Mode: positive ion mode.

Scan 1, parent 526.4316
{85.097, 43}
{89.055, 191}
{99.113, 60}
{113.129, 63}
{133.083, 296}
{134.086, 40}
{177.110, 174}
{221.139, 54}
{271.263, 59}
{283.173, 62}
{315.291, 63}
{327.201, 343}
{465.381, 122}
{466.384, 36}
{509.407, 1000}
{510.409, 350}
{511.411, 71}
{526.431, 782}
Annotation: Ion C27H60NO8+, likely [M+NH4]+ of C27H56O8; structure open. A better scan would help confirm this. Observed at 4.9 min.
Possible structures for C27H56O8 [M+NH4]+ (probability): CCCCCCCCCCCCCOCCOCCOCCOCCOCCOCCOCCO 19% | CC(C)CCCCCCCCCCOCCOCCOCCOCCOCCOCCOCCO 12% | something else 69%
Peaks: m/z 526.431 C27H60NO8+ (precursor) | m/z 509.407 C27H57O8+ loss of NH3 | m/z 465.381 C25H53O7+ loss of C2H7NO | m/z 327.201 C14H31O8+ | m/z 283.173 C12H27O7+ | m/z 271.263 C17H35O2+

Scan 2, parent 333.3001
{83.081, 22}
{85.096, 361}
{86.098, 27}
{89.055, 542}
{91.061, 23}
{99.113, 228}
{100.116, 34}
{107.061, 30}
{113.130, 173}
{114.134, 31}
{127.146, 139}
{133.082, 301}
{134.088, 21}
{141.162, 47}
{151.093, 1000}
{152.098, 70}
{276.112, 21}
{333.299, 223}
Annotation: Ion formula probably C19H41O4+. A better scan would help confirm this. Much of the strong signal is not assigned to this ion. Observed at 4.9 min.

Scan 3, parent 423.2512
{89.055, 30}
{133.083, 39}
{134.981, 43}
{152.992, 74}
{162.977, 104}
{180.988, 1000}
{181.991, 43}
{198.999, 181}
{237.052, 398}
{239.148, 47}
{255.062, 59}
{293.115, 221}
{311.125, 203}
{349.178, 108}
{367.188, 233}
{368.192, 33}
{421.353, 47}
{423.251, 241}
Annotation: Likely dibutyl 2-dibutoxyphosphorylbutanedioate, CCCCOC(=O)CC(C(=O)OCCCC)P(=O)(OCCCC)OCCCC (C20H39O7P, [M+H]+). Observed at 4.9 min.
Possible structures for C20H39O7P [M+H]+ (probability): dibutyl 2-dibutoxyphosphorylbutanedioate, CCCCOC(=O)CC(C(=O)OCCCC)P(=O)(OCCCC)OCCCC 76% | something else 24%
Peaks: m/z 423.251 C20H40O7P+ (precursor) | m/z 367.188 C16H32O7P+ loss of C4H8 | m/z 349.178 C16H30O6P+ loss of C4H10O | m/z 311.125 C12H24O7P+ | m/z 293.115 C12H22O6P+ | m/z 255.062 C8H16O7P+ | m/z 237.052 C8H14O6P+ | m/z 198.999 C4H8O7P+ | m/z 180.988 C4H6O6P+ | m/z 162.977 C4H4O5P+

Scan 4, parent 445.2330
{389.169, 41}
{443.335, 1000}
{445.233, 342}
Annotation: Composition C20H39NaO7P+; not identified further. This ion alone may not settle the call. Much of the strong signal is not assigned to this ion. Observed at 4.9 min.

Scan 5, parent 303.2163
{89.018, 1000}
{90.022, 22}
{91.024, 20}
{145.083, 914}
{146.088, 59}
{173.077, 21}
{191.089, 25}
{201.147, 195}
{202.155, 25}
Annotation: Composition C16H31O5+; not identified further. A better scan would help confirm this. Much of the strong signal is not assigned to this ion. Observed at 4.9 min.

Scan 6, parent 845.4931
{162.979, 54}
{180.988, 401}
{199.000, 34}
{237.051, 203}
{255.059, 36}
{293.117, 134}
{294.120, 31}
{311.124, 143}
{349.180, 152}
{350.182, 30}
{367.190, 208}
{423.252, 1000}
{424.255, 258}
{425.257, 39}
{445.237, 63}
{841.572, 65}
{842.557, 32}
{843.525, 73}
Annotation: Ion formula probably C40H79O14P2+. Observed at 5.0 min.
Peaks: m/z 180.988 C4H6O6P+ | m/z 162.979 C4H4O5P+

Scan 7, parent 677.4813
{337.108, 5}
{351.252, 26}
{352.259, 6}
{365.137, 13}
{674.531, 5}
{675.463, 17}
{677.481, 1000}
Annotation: Ion C34H70NaO11+, likely [M+Na]+ of C34H70O11; structure open. Class: Organooxygen compounds. This ion alone may not settle the call. Observed at 5.0 min.

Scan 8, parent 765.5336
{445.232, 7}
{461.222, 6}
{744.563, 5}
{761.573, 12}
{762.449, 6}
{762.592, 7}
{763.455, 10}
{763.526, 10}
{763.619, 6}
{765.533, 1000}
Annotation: Ion formula probably C42H79NaO8P+. This ion alone may not settle the call. Observed at 5.0 min.

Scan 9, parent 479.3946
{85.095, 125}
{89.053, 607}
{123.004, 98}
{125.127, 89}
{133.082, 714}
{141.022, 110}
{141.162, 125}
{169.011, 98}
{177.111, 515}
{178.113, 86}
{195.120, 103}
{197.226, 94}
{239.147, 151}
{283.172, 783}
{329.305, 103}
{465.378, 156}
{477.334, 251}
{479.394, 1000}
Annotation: Ion formula probably C26H55O7+. Observed at 5.0 min.

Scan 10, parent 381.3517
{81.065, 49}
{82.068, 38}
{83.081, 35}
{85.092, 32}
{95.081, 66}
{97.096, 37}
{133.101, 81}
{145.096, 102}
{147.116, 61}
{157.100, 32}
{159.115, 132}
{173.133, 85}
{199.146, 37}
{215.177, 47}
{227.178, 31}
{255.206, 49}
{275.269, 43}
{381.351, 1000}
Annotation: Ion formula probably C28H45+. Observed at 5.1 min.

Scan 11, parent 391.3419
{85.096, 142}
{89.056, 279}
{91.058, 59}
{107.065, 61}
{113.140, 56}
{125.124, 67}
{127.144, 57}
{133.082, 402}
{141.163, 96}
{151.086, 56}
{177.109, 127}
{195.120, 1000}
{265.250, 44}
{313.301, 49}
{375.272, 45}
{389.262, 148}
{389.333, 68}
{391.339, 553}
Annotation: Ion formula probably C22H47O5+. Observed at 5.1 min.

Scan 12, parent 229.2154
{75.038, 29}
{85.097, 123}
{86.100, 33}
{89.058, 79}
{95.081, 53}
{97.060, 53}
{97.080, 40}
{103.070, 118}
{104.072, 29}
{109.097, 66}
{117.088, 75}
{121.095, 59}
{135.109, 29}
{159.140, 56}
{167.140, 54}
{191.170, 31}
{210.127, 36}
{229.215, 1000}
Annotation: Ion formula probably C14H29O2+. Observed at 5.1 min.

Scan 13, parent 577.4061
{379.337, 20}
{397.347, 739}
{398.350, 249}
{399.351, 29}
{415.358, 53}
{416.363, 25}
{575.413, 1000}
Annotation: Ion formula probably C34H57O7+. A better scan would help confirm this. Observed at 5.1 min.

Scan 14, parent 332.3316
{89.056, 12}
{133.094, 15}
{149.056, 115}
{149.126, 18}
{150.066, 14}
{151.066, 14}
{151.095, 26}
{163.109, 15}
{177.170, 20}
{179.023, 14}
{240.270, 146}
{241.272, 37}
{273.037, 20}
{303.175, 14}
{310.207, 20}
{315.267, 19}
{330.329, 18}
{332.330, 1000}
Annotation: Ion formula probably C23H42N+. Observed at 5.1 min.

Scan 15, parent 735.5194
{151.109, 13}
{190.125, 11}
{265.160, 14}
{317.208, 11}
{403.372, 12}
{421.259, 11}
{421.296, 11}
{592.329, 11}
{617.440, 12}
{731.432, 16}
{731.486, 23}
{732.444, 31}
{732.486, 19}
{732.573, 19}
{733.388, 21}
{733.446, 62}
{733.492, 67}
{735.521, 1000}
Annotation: Ion formula probably C37H76NaO12+. This ion alone may not settle the call. Observed at 5.1 min.

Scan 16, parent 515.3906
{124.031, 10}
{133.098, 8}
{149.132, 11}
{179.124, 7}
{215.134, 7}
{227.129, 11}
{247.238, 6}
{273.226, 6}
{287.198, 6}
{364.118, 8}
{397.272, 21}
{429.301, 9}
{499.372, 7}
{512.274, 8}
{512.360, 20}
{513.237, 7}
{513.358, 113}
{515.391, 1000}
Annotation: Small ions: 149.132 C11H17+. Observed at 5.2 min.

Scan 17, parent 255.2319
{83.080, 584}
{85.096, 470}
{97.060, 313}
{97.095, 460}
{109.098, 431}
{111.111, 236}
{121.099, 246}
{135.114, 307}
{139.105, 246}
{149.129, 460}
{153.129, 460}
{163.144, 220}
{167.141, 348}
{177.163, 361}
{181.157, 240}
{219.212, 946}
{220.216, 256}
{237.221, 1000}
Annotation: Composition C16H31O2+; not identified further. A better scan would help confirm this. Much of the strong signal is not assigned to this ion. Observed at 5.2 min.

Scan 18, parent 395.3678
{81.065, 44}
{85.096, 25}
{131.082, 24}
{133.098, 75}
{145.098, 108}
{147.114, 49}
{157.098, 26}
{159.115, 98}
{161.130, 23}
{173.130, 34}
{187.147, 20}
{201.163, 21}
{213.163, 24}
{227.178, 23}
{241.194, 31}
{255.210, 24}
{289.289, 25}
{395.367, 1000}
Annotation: Ion formula probably C29H47+. Observed at 5.2 min.

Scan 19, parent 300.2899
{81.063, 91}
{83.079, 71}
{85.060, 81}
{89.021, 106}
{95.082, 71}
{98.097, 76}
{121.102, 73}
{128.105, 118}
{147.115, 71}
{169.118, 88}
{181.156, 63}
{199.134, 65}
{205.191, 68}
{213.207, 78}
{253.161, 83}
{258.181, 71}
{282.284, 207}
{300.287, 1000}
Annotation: Ion formula probably C18H38NO2+. Observed at 5.2 min.

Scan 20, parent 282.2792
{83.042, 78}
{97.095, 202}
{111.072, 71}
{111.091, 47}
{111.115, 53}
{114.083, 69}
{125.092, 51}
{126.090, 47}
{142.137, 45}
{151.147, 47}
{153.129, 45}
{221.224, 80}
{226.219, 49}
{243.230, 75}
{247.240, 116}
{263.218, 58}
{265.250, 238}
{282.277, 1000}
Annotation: Ion C18H36NO+, likely [M+H]+ of C18H35NO; structure open. Observed at 5.2 min.

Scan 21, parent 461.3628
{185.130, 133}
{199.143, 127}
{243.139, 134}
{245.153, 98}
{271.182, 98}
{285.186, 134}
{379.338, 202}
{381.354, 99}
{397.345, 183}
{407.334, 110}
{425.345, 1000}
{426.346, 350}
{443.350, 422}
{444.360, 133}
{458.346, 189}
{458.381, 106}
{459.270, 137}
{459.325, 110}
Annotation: Ion formula probably C29H49O4+. Observed at 5.2 min.

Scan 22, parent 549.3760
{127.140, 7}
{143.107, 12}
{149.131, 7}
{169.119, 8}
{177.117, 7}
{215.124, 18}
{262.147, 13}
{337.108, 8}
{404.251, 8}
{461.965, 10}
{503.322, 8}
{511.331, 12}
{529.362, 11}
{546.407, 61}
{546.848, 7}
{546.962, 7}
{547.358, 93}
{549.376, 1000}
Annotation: Ion formula probably C32H53O7+. A better scan would help confirm this. Observed at 5.2 min.

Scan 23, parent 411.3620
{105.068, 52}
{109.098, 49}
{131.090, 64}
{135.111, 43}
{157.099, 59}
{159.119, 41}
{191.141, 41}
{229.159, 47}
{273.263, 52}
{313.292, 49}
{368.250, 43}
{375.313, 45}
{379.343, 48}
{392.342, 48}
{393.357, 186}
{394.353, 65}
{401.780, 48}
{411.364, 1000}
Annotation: Ion formula probably C29H47O+. A better scan would help confirm this. Observed at 5.3 min.

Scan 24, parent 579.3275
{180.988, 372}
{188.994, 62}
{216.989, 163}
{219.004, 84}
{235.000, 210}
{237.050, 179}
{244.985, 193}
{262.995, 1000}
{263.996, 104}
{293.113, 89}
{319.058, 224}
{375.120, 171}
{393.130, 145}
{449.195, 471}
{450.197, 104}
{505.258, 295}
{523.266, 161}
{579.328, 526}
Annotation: Ion formula probably C28H52O10P+. Observed at 5.3 min.
Peaks: m/z 579.328 C28H52O10P+ (precursor) | m/z 523.266 C24H44O10P+ loss of C4H8 | m/z 505.258 C24H42O9P+ loss of C4H10O | m/z 449.195 C20H34O9P+ | m/z 393.130 C16H26O9P+ | m/z 244.985 C8H6O7P+ | m/z 237.050 C8H14O6P+ | m/z 216.989 C7H6O6P+ | m/z 188.994 C6H6O5P+ | m/z 180.988 C4H6O6P+

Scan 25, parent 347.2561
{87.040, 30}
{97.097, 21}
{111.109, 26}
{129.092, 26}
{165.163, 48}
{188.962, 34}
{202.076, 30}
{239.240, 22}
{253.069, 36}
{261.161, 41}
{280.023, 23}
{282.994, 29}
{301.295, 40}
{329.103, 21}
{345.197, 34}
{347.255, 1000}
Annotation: Ion formula probably C20H36NaO3+. This ion alone may not settle the call. Observed at 5.4 min.

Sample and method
Species: Homo sapiens
Mass spectrometer: maXis
Study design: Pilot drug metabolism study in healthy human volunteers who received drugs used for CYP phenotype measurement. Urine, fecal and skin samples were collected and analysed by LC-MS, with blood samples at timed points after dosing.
Clinical group: healthy
Material: skin
Study: DrugMetabolism
Accession: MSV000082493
